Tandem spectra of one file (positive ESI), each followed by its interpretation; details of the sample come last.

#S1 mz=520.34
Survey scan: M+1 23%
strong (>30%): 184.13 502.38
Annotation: Ion formula probably C26H51NO7P+. This scan alone may not settle the call. It comes off at 39.7 min. Energy setting: 35.

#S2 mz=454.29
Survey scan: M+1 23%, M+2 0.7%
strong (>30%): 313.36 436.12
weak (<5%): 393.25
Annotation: Ion formula probably C21H45NO7P+. This scan alone may not settle the call. It comes off at 39.9 min. Energy setting: 35.

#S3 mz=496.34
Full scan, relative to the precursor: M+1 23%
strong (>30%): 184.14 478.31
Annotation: Ion formula probably C24H51NO7P+. This scan alone may not settle the call. It comes off at 43.0 min. Energy setting: 35.

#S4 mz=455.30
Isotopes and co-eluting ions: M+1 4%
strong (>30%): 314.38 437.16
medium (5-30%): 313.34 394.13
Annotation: Ion formula probably C21H45NO7P+. What was isolated is the M+1 isotope of that ion. It comes off at 39.9 min. Energy setting: 35.

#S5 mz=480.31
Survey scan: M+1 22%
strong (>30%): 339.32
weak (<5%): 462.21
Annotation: Ion formula probably C23H47NO7P+. This scan alone may not settle the call. Confidence 0.70. It comes off at 40.3 min. Energy setting: 35.

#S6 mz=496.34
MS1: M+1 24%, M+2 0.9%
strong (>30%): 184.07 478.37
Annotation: Ion formula probably C24H51NO7P+. It comes off at 43.0 min. Energy setting: 35.

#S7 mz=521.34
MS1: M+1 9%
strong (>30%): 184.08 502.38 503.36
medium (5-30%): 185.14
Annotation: Ion formula probably C26H51NO7P+. What was isolated is the M+1 isotope of that ion. It comes off at 39.6 min. Energy setting: 35.

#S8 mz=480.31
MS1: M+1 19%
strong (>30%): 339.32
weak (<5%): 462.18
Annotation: Ion formula probably C23H47NO7P+. This scan alone may not settle the call. Confidence 0.70. It comes off at 40.4 min. Energy setting: 35.

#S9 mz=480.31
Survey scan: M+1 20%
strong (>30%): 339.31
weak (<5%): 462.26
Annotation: A weak lead: LPE 18:1, C23H46NO7P, [M+H]+. This scan alone may not settle the call. Confidence 0.67. It comes off at 40.5 min. Energy setting: 35.

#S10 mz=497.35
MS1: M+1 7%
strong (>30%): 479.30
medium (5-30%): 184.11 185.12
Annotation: Ion formula probably C24H51NO7P+. What was isolated is the M+1 isotope of that ion. It comes off at 43.0 min. Energy setting: 35.

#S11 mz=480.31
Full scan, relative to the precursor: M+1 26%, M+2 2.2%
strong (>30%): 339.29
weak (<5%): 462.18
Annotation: Ion formula probably C23H47NO7P+. Confidence 0.72. It comes off at 40.4 min. Energy setting: 35.

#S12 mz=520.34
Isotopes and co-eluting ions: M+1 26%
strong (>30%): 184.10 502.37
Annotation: Ion formula probably C26H51NO7P+. This scan alone may not settle the call. It comes off at 39.8 min. Energy setting: 35.

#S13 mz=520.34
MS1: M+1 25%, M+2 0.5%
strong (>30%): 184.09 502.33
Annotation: Ion formula probably C26H51NO7P+. This scan alone may not settle the call. Confidence 0.70. It comes off at 39.7 min. Energy setting: 35.

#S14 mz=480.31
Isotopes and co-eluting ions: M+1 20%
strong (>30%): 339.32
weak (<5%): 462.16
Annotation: Ion formula probably C23H47NO7P+. This scan alone may not settle the call. Confidence 0.70. It comes off at 40.4 min. Energy setting: 35.

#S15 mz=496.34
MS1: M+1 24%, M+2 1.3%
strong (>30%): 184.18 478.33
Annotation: Ion formula probably C24H51NO7P+. This scan alone may not settle the call. Confidence 0.85. It comes off at 42.9 min. Energy setting: 35.

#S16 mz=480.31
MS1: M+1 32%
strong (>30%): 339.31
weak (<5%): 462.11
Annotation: A weak lead: LPE 18:1, C23H46NO7P, [M+H]+. This scan alone may not settle the call. Confidence 0.67. It comes off at 40.5 min. Energy setting: 35.

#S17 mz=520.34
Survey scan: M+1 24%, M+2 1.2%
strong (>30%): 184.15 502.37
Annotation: Ion formula probably C26H51NO7P+. This scan alone may not settle the call. It comes off at 39.7 min. Energy setting: 35.

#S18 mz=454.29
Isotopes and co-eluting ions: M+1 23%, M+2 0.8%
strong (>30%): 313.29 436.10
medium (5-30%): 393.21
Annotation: Ion formula probably C21H45NO7P+. This scan alone may not settle the call. It comes off at 40.0 min. Energy setting: 35.

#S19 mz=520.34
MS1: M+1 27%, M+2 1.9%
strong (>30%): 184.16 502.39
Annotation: Ion formula probably C26H51NO7P+. This scan alone may not settle the call. It comes off at 39.8 min. Energy setting: 35.

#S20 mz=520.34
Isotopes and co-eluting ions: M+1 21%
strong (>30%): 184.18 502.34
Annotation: Ion formula probably C26H51NO7P+. This scan alone may not settle the call. It comes off at 39.8 min. Energy setting: 35.

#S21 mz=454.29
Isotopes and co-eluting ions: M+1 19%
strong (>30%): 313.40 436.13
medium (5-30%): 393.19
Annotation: Ion formula probably C21H45NO7P+. This scan alone may not settle the call. It comes off at 39.8 min. Energy setting: 35.

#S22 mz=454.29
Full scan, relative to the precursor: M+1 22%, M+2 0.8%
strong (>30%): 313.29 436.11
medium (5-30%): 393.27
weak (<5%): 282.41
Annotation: Ion formula probably C21H45NO7P+. This scan alone may not settle the call. It comes off at 39.9 min. Energy setting: 35.

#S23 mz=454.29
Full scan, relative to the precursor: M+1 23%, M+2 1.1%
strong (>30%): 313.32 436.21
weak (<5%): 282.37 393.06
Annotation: Ion formula probably C21H45NO7P+. This scan alone may not settle the call. It comes off at 39.9 min. Energy setting: 35.

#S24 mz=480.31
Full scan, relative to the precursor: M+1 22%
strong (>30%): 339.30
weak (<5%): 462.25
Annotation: Ion formula probably C23H47NO7P+. This scan alone may not settle the call. It comes off at 40.3 min. Energy setting: 35.

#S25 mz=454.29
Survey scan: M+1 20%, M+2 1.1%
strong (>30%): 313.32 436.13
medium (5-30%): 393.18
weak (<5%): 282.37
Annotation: Ion formula probably C21H45NO7P+. This scan alone may not settle the call. It comes off at 40.0 min. Energy setting: 35.

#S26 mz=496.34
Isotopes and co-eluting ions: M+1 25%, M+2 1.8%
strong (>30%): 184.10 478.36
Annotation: Ion formula probably C24H51NO7P+. This scan alone may not settle the call. It comes off at 43.0 min. Energy setting: 35.

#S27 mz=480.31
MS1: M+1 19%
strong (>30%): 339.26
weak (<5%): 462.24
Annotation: Ion formula probably C23H47NO7P+. This scan alone may not settle the call. Confidence 0.70. It comes off at 40.4 min. Energy setting: 35.

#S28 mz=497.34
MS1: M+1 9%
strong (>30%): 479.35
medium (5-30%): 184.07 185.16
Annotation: Ion formula probably C24H51NO7P+. What was isolated is the M+1 isotope of that ion. It comes off at 42.9 min. Energy setting: 35.

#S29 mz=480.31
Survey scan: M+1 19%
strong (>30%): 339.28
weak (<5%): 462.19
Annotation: Ion formula probably C23H47NO7P+. This scan alone may not settle the call. Confidence 0.70. It comes off at 40.3 min. Energy setting: 35.

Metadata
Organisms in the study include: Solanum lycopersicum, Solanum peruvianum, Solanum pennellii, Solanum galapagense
Mass spectrometer: LTQ-FT (Thermo Fisher Scientific)
Sample: cultivar: LA1589; organism: Solanum pimpinellifolium; tissue: fruit
Dataset: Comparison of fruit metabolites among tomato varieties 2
